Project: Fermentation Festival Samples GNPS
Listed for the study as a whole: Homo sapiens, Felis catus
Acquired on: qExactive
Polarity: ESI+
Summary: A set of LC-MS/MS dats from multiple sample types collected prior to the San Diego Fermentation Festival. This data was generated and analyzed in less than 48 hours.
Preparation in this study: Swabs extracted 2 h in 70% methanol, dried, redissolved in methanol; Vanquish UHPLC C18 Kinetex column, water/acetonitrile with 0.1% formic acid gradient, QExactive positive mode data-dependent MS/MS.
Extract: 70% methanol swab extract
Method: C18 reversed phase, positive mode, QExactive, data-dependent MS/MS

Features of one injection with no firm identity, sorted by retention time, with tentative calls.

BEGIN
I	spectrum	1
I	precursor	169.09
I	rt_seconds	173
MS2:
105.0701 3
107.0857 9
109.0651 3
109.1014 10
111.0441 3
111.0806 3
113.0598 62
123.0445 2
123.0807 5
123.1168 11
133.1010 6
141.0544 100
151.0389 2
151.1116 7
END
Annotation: By mass alone: 123.1168 C9H15+. No confident formula. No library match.

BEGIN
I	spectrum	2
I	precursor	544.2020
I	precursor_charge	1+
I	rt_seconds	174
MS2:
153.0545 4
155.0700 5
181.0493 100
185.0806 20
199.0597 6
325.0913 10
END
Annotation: No confident formula. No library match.

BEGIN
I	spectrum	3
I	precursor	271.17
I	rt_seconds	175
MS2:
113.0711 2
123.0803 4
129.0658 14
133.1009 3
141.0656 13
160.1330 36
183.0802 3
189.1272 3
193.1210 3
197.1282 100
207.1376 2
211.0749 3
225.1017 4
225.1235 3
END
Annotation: No confident formula. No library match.

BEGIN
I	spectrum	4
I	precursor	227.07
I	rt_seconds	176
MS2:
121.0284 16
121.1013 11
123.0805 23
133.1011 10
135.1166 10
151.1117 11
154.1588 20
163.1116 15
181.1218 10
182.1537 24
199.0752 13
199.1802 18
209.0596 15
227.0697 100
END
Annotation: No confident formula. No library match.

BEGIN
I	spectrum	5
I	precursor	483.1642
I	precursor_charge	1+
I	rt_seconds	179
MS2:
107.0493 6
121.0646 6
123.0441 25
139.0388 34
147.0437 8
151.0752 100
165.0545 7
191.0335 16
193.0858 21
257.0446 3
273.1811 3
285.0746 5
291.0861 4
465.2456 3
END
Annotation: By mass alone: 123.0441 C7H7O2+, 107.0493 C7H7O+. No confident formula. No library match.

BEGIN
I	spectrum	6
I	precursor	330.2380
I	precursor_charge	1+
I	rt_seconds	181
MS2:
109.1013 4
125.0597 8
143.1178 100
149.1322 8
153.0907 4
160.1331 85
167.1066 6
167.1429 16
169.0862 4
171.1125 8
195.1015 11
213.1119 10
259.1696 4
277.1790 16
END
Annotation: By mass alone: 149.1322 C11H17+, 125.0597 C7H9O2+. No confident formula. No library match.

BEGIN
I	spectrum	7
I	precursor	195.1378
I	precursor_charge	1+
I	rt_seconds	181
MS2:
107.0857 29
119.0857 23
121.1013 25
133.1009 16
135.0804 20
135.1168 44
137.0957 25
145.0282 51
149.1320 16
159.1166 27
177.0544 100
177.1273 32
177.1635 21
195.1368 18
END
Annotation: By mass alone: 149.1320 C11H17+, 135.1168 C10H15+, 135.0804 C9H11O+, 133.1009 C10H13+, 121.1013 C9H13+, 119.0857 C9H11+, 107.0857 C8H11+. No confident formula. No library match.

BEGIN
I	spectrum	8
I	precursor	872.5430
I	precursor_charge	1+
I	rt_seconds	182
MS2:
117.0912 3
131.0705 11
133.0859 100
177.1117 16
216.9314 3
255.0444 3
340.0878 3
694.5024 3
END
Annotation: By mass alone: 133.0859 C6H13O3+, 131.0705 C6H11O3+. Possible markers: 133.0859 (polyethylene glycol unit). No confident formula. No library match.

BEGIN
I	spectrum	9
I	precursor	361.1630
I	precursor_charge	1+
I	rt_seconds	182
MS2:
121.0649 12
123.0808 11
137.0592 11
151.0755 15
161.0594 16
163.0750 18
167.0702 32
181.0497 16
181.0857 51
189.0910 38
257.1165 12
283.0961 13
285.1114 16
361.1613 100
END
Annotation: The ion at 181.0857 would be the monomer if this is a proton-bound dimer. By mass alone: 123.0808 C8H11O+, 121.0649 C8H9O+. No confident formula. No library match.

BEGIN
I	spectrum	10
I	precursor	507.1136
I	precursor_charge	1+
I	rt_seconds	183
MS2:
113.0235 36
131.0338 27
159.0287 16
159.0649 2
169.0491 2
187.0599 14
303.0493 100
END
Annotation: By mass alone: 113.0235 C5H5O3+. No confident formula. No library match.

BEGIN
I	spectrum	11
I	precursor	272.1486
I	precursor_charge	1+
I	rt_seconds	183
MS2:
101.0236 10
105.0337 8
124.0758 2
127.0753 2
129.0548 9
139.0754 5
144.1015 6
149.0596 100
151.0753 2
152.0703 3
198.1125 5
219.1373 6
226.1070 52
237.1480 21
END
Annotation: By mass alone: 129.0548 C6H9O3+, 101.0236 C4H5O3+. No confident formula. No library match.

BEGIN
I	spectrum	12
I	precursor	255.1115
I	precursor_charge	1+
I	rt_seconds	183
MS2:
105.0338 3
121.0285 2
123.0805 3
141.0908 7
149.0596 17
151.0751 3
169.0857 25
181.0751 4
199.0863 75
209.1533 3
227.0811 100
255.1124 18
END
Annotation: No confident formula. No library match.

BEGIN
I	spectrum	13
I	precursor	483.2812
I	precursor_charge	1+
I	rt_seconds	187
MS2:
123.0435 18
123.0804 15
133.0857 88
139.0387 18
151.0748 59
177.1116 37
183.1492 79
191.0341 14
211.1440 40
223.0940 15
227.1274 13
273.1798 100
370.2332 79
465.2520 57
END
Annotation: No confident formula. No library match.

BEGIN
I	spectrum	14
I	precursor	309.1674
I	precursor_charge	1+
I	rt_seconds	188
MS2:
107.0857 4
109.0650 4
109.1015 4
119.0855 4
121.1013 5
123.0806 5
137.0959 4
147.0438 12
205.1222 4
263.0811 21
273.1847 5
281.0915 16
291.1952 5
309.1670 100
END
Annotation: By mass alone: 123.0806 C8H11O+, 121.1013 C9H13+, 119.0855 C9H11+, 109.1015 C8H13+, 109.0650 C7H9O+, 107.0857 C8H11+. No confident formula. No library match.

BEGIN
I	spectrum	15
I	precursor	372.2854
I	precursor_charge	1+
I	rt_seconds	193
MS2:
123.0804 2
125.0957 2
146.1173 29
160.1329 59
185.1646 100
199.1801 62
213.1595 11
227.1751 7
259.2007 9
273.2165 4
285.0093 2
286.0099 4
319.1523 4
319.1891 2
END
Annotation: No confident formula. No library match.

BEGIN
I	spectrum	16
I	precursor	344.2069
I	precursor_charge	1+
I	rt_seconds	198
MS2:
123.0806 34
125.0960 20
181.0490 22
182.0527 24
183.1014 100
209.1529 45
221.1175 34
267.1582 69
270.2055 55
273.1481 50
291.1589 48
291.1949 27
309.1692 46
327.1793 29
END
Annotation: By mass alone: 123.0806 C8H11O+. No confident formula. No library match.

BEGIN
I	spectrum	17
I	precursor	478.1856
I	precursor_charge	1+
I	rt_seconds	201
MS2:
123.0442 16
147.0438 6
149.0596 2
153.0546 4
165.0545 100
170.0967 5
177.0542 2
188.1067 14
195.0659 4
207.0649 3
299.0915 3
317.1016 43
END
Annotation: By mass alone: 170.0967 C12H12N+, 123.0442 C7H7O2+. No confident formula. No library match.

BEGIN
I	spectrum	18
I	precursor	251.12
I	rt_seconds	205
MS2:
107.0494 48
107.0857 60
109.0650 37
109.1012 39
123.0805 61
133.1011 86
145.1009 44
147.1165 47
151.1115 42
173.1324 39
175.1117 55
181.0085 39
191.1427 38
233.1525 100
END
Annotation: By mass alone: 173.1324 C13H17+, 147.1165 C11H15+, 145.1009 C11H13+, 133.1011 C10H13+, 123.0805 C8H11O+, 109.1012 C8H13+, 109.0650 C7H9O+, 107.0857 C8H11+, 107.0494 C7H7O+. No confident formula. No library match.

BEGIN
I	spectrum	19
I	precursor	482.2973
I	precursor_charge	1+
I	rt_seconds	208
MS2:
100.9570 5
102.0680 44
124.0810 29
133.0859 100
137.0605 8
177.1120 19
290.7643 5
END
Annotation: By mass alone: 137.0605 C8H9O2+, 133.0859 C6H13O3+. Possible markers: 133.0859 (polyethylene glycol unit). No confident formula. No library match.

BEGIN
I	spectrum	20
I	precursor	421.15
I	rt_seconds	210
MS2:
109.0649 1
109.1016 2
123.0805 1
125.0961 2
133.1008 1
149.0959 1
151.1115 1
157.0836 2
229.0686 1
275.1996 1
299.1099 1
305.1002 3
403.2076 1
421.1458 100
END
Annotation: By mass alone: 133.1008 C10H13+, 125.0961 C8H13O+, 123.0805 C8H11O+, 109.1016 C8H13+, 109.0649 C7H9O+. No confident formula. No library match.

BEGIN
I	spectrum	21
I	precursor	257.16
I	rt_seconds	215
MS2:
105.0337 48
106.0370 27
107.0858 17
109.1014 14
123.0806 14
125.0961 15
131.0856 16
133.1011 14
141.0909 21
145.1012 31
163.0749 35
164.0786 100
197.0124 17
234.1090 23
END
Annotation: No confident formula. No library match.

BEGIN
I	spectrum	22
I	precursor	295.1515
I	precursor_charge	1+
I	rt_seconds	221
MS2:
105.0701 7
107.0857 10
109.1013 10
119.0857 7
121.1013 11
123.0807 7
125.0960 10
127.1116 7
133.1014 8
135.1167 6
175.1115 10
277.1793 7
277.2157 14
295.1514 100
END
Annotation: By mass alone: 135.1167 C10H15+, 133.1014 C10H13+, 123.0807 C8H11O+, 121.1013 C9H13+, 119.0857 C9H11+, 109.1013 C8H13+, 107.0857 C8H11+, 105.0701 C8H9+. No confident formula. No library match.

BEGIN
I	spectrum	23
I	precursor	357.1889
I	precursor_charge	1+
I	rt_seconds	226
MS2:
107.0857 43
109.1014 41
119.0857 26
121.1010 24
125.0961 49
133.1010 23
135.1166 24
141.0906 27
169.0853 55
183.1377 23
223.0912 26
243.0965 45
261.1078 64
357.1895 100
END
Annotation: By mass alone: 135.1166 C10H15+, 133.1010 C10H13+, 125.0961 C8H13O+, 121.1010 C9H13+, 119.0857 C9H11+, 109.1014 C8H13+, 107.0857 C8H11+. No confident formula. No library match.

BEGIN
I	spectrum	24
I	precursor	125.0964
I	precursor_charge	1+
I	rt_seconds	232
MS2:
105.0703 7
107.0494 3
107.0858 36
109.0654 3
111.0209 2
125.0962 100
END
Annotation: By mass alone: 109.0654 C7H9O+, 107.0858 C8H11+. No confident formula. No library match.

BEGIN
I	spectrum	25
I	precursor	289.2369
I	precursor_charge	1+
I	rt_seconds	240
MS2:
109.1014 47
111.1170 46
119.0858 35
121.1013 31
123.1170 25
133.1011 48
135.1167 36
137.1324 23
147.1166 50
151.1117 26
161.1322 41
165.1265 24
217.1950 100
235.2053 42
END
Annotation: By mass alone: 111.1170 C8H15+. No confident formula. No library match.

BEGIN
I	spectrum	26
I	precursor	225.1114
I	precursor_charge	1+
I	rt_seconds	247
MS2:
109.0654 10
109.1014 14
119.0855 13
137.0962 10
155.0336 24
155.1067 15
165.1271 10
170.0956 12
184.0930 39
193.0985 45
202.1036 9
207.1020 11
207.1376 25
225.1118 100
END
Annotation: By mass alone: 170.0956 C12H12N+, 155.1067 C9H15O2+, 137.0962 C9H13O+, 119.0855 C9H11+, 109.1014 C8H13+, 109.0654 C7H9O+. No confident formula. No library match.

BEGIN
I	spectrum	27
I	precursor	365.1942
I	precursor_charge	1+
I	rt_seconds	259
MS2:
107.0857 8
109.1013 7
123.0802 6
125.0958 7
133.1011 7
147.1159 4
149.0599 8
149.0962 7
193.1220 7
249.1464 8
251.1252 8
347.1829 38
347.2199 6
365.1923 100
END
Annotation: By mass alone: 149.0962 C10H13O+, 147.1159 C11H15+, 133.1011 C10H13+, 109.1013 C8H13+, 107.0857 C8H11+. No confident formula. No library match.

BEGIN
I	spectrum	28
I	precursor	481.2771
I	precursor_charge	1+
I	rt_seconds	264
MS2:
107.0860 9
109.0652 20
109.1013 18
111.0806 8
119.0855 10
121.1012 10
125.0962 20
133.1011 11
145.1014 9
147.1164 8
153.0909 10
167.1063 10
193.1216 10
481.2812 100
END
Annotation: By mass alone: 147.1164 C11H15+, 145.1014 C11H13+, 133.1011 C10H13+, 125.0962 C8H13O+, 121.1012 C9H13+, 119.0855 C9H11+, 111.0806 C7H11O+, 109.1013 C8H13+, 109.0652 C7H9O+, 107.0860 C8H11+. No confident formula. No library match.

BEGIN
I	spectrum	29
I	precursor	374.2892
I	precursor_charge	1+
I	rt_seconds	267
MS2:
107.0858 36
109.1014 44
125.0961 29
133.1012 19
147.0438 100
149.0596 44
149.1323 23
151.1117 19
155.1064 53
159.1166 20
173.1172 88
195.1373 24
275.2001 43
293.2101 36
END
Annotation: By mass alone: 159.1166 C12H15+, 149.1323 C11H17+, 133.1012 C10H13+, 125.0961 C8H13O+, 109.1014 C8H13+, 107.0858 C8H11+. No confident formula. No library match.
